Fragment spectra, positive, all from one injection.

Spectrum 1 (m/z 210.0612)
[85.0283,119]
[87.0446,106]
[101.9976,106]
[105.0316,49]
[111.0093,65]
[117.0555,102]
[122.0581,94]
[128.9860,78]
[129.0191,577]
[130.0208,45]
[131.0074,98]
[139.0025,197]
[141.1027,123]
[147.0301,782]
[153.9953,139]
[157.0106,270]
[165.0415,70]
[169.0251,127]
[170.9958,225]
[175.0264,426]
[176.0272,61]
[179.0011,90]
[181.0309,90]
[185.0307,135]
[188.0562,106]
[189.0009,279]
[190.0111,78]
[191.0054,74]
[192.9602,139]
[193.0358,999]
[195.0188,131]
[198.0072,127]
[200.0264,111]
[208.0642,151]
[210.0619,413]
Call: Composition C6H12NO7+; not identified further. tR 0.3 min.

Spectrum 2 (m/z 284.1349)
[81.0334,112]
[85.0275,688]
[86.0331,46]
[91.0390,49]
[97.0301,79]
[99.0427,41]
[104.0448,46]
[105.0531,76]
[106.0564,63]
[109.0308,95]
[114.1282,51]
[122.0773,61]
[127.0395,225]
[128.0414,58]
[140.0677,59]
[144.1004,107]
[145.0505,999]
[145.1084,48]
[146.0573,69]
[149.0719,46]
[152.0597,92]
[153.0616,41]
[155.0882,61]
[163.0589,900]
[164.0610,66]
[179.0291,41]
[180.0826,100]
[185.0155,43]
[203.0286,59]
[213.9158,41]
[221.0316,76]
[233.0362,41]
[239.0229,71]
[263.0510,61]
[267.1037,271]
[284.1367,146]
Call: Best ion formula, uncertain: C10H22NO8+. This ion alone may not settle the call. tR 0.4 min.

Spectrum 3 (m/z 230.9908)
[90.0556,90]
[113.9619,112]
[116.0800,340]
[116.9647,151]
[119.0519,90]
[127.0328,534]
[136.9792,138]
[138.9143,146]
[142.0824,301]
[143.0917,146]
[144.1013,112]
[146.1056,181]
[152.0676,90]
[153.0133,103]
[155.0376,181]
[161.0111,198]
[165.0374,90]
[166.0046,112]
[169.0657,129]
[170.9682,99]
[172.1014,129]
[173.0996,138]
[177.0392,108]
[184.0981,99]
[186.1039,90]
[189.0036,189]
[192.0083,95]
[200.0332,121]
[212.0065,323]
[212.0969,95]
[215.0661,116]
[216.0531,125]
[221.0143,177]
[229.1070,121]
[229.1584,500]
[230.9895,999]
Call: Neutral losses: C2H4O2 to 170.9682. tR 0.3 min.

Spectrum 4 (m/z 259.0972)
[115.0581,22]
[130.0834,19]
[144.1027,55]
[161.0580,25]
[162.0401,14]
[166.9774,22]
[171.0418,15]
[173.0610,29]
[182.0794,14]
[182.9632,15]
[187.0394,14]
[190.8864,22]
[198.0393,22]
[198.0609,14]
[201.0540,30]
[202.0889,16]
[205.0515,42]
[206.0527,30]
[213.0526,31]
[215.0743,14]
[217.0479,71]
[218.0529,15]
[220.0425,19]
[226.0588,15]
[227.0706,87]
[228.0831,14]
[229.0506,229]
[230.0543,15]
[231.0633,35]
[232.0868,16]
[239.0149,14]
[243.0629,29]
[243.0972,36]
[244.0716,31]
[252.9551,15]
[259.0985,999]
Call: Composition C15H15O4+; not identified further. tR 0.4 min.

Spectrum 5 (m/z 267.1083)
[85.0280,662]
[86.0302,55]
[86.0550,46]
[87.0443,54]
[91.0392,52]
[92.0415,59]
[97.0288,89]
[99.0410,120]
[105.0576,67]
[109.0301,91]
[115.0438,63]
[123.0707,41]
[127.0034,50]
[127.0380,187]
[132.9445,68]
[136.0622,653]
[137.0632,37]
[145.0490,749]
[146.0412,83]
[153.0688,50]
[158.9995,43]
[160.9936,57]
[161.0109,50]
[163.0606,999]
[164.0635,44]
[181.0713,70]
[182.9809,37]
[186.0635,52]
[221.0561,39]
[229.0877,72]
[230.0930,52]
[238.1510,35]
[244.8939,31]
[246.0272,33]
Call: Composition C10H19O8+; not identified further. This scan alone may not settle the call. tR 0.4 min.
Peaks: 181.0713 = C6H13O6+ loss of C4H6O2; 163.0606 = C6H11O5+ loss of C4H8O3; 145.0490 = C6H9O4+ loss of C4H10O4; 127.0034 = C5H3O4+ loss of C5H16O4; 97.0288 = C5H5O2+ loss of C5H14O6; 91.0392 = C3H7O3+ loss of C7H12O5; 87.0443 = C4H7O2+ loss of C6H12O6; 85.0280 = C4H5O2+ loss of C6H14O6

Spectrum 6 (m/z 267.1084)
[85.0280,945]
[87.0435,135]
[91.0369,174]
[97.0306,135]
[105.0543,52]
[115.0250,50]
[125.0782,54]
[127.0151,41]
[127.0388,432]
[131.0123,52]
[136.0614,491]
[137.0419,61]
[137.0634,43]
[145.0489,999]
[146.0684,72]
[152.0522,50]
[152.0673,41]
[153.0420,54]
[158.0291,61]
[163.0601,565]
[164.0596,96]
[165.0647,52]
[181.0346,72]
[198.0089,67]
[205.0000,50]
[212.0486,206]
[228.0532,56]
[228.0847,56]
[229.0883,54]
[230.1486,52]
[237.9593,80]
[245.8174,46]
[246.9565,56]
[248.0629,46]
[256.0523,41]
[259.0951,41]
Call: Composition C10H19O8+; not identified further. This scan alone may not settle the call. tR 0.4 min.
Peaks: 181.0346 = C5H9O7+ loss of C5H10O; 163.0601 = C6H11O5+ loss of C4H8O3; 145.0489 = C6H9O4+ loss of C4H10O4; 127.0388 = C6H7O3+ loss of C4H12O5; 105.0543 = C4H9O3+ loss of C6H10O5; 87.0435 = C4H7O2+ loss of C6H12O6; 85.0280 = C4H5O2+ loss of C6H14O6

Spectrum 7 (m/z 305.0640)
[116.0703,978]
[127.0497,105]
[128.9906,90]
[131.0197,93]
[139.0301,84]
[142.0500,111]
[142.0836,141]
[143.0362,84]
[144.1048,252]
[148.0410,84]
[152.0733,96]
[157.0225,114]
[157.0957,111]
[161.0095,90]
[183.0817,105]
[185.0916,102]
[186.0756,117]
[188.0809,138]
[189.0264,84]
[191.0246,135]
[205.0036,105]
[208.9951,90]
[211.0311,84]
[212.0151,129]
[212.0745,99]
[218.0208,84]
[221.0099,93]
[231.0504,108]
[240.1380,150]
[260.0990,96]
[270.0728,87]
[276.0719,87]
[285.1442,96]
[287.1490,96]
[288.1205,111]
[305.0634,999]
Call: Best ion formula, uncertain: C10H18KO8+. This ion alone may not settle the call. Some main peaks are unassigned, so the spectrum may be mixed. tR 0.3 min.

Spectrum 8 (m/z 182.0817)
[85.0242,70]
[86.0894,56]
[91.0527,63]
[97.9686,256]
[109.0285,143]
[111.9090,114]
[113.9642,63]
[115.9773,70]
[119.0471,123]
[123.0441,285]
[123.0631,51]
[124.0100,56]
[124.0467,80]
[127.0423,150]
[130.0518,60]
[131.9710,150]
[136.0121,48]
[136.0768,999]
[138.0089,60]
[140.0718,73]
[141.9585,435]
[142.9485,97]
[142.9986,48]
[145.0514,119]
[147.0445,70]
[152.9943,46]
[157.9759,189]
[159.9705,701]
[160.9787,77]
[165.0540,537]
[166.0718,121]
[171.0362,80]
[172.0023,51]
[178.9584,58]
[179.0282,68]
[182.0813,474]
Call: Composition C9H12NO3+; not identified further. This scan alone may not settle the call. tR 0.4 min.

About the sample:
Species: Citrus sinensis
Acquired on: maXis 4G
Study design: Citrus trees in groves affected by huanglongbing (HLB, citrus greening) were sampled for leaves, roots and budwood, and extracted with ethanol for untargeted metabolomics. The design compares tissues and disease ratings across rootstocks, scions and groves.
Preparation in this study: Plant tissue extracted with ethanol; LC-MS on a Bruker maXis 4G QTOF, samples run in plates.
Genotype: rootstock: Swingle
Strain: Hamlin
Hlb disease rating: 3
Material: Roots
Title: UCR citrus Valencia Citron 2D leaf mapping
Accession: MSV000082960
